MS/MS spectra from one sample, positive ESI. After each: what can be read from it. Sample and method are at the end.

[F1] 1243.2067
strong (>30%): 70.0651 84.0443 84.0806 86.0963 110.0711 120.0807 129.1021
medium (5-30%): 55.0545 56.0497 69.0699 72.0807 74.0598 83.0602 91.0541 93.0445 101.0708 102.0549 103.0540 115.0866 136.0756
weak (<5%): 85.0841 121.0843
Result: Small ions: 136.0756 C8H10NO+, 129.1021 C6H13N2O+, 120.0807 C8H10N+, 115.0866 C5H11N2O+, 110.0711 C5H8N3+, 103.0540 C8H7+, 102.0549 C4H8NO2+, 101.0708 C4H9N2O+, 93.0445 C5H5N2+, 91.0541 C7H7+, 86.0963 C5H12N+, 84.0806 C5H10N+, 84.0443 C4H6NO+, 83.0602 C4H7N2+, 74.0598 C3H8NO+, 72.0807 C4H10N+, 70.0651 C4H8N+, 69.0699 C5H9+, 56.0497 C3H6N+, 55.0545 C4H7+. Often a marker: 136.0756 (tyrosine immonium), 120.0807 (phenylalanine immonium), 110.0711 (histidine immonium); isomers are possible. tR 5.0 min.

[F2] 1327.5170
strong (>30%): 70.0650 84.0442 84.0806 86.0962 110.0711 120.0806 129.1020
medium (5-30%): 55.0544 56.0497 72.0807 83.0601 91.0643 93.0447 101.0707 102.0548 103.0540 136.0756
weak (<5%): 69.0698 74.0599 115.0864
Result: Small ions: 136.0756 C8H10NO+, 129.1020 C6H13N2O+, 120.0806 C8H10N+, 110.0711 C5H8N3+, 103.0540 C8H7+, 102.0548 C4H8NO2+, 101.0707 C4H9N2O+, 93.0447 C5H5N2+, 86.0962 C5H12N+, 84.0806 C5H10N+, 84.0442 C4H6NO+, 83.0601 C4H7N2+, 72.0807 C4H10N+, 70.0650 C4H8N+, 56.0497 C3H6N+, 55.0544 C4H7+. Often a marker: 136.0756 (tyrosine immonium), 120.0806 (phenylalanine immonium), 110.0711 (histidine immonium); isomers are possible. tR 5.0 min.

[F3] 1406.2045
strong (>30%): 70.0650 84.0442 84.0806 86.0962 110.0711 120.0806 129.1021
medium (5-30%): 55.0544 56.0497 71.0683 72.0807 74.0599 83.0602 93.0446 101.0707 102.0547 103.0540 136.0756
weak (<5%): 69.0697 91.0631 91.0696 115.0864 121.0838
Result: Small ions: 136.0756 C8H10NO+, 129.1021 C6H13N2O+, 120.0806 C8H10N+, 110.0711 C5H8N3+, 103.0540 C8H7+, 102.0547 C4H8NO2+, 101.0707 C4H9N2O+, 93.0446 C5H5N2+, 86.0962 C5H12N+, 84.0806 C5H10N+, 84.0442 C4H6NO+, 83.0602 C4H7N2+, 74.0599 C3H8NO+, 72.0807 C4H10N+, 70.0650 C4H8N+, 56.0497 C3H6N+, 55.0544 C4H7+. Often a marker: 136.0756 (tyrosine immonium), 120.0806 (phenylalanine immonium), 110.0711 (histidine immonium); isomers are possible. tR 5.0 min.

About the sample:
Source: Mus musculus
Instrument: Q Exactive
Sample: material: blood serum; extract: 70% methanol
Data set: BAAT knockout mouse metabolome
Keywords: Mouse, bile acid, BAAT
MassIVE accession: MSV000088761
